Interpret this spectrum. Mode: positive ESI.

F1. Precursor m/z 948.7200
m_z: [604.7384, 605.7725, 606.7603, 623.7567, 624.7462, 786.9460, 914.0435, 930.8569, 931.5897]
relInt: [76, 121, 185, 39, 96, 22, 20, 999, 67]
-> Ion formula probably C52H100NO13+. The selected precursor is its M+2 isotope peak. RT 3580 s.

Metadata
Organism: Mus musculus; MERS coronavirus
Instrument: LTQ Orbitrap Velos
Run details: dose: 5x10^6 pfu; material: lung; strain: C57BL/6J-hDPP4; treatment: icMERS-CoV MA1 infection, 5x10^6 pfu; time: day 4; method: lipidomics LC-MS/MS positive mode, LTQ Orbitrap Velos, HSS T3
Data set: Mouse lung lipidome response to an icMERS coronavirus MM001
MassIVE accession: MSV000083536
